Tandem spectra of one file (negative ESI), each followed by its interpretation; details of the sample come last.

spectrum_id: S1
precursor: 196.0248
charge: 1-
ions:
  107.0367: 2
  108.0446: 95  # C6H6NO- (loss of C2O4)
  152.0347: 100  # C7H6NO3- (loss of CO2)
  196.0249: 36  # precursor
Interpretation: Ion formula probably C8H6NO5-. Elutes at 10.4 min.
Chance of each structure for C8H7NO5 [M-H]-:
- 18% Ichiba acid, Cc1ncc(C(=O)O)c(C(=O)O)c1O
- 82% not listed

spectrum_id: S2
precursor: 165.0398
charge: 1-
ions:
  59.0126: 6
  71.0126: 3
  72.9921: 2
  75.0078: 70  # C2H3O3- (loss of C3H6O3)
  77.9416: 3
  85.0283: 2
  87.0073: 2
  99.0081: 3  # C4H3O3- (loss of CH6O3)
  107.8802: 2
  121.0285: 8
  129.0186: 14  # C5H5O4- (loss of 2 H2O)
  147.0293: 9  # C5H7O5- (loss of H2O)
  149.0088: 12  # C4H5O6- (loss of CH4)
  165.0401: 100  # precursor
Interpretation: Tentatively Xylonic acid, O=C(O)C(O)C(O)C(O)CO or a related isomer (C5H10O6, [M-H]-). Elutes at 10.7 min.
Chance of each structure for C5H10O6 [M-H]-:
- 45% Xylonic acid, O=C(O)C(O)C(O)C(O)CO
- 55% not listed

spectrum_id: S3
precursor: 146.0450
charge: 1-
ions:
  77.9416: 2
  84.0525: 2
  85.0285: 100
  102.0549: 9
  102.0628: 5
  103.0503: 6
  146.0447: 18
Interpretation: Ion formula probably C5H8NO4-. This scan alone may not settle the call. Elutes at 11.1 min.

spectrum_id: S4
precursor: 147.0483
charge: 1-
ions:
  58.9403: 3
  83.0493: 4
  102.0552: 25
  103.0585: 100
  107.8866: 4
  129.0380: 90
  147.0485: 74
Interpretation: Precursor loses H2O to 129.0380, CO2 to 103.0585. Formula candidates: C6H11O2S-, score 0.84. The first would be C6H12O2S as [M-H]-. Under C6H11O2S-: main product ions: 129.0380 C6H9OS-, 103.0585 C5H11S-, 83.0493 C5H7O-. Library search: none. Elutes at 11.6 min.

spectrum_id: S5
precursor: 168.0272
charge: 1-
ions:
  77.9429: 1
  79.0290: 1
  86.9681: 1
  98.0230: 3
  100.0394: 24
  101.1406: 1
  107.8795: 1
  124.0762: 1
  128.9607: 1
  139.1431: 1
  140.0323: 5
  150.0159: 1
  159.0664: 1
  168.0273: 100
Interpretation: Probably not a sample metabolite as such: salt cluster ion, C5H7NO4Na-. Elutes at 11.6 min.

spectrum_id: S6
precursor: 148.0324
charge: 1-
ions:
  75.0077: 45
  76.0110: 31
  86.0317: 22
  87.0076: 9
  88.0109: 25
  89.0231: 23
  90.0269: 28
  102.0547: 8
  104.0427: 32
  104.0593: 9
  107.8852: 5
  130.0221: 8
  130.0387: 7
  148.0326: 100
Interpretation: Precursor loses H2O to 130.0221, CO2 to 104.0427, C2H4O2 to 88.0109. No formula scored well. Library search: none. Elutes at 11.9 min.

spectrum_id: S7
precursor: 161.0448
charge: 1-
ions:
  59.0126: 2
  71.0492: 24
  73.0284: 2
  73.0648: 3
  81.0333: 2
  81.9094: 2
  87.0078: 2
  97.0285: 3  # C5H5O2- (loss of CH2O2 + H2O)
  99.0441: 32
  101.0232: 13
  115.0390: 7
  117.0548: 64  # C5H9O3- (loss of CO2)
  143.0344: 29  # C6H7O4- (loss of H2O)
  161.0451: 100  # precursor
Interpretation: Composition C6H9O5-; not identified further. Likely class: Fatty Acyls. This scan alone may not settle the call. Elutes at 12.1 min.

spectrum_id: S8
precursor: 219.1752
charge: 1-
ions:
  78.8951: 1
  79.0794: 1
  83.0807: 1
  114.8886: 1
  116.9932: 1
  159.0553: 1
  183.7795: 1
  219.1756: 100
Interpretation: Ion formula probably C15H23O-. This scan alone may not settle the call. Elutes at 15.0 min.

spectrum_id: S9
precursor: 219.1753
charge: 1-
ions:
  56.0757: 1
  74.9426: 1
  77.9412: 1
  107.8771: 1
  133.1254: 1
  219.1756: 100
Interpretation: Ion formula probably C15H23O-. Elutes at 20.5 min.

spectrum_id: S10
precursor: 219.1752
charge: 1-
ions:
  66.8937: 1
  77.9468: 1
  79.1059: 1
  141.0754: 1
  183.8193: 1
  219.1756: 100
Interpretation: Ion formula probably C15H23O-. Elutes at 22.0 min.

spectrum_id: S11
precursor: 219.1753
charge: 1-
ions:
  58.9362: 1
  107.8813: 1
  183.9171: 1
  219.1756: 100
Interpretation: Ion formula probably C15H23O-. Elutes at 23.4 min.

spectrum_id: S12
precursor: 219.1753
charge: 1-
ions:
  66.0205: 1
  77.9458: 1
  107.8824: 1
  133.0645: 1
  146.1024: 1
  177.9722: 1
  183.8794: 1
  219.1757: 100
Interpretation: Ion formula probably C15H23O-. This scan alone may not settle the call. Elutes at 24.9 min.

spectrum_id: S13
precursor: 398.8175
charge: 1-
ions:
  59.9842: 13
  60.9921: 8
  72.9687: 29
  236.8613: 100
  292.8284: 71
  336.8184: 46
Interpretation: Likely inorganic or metal-containing ion. Elutes at 27.7 min.

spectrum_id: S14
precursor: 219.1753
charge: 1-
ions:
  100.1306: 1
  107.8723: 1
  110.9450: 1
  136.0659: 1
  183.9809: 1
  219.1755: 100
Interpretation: Ion formula probably C15H23O-. This scan alone may not settle the call. Elutes at 29.5 min.

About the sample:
Organism: Homo sapiens
MS platform: Thermo Q Exactive HF hybrid Orbitrap
Sample: material: feces; clinical group: peanut allergic; allergic infant: Allergic 8 yrs; chromatography: HILIC; SeQuant ZIC-pHILIC (150 x 2.1 mm,5um)
Dataset: Stool global metabolite levels in peanut allergy (Part 2)
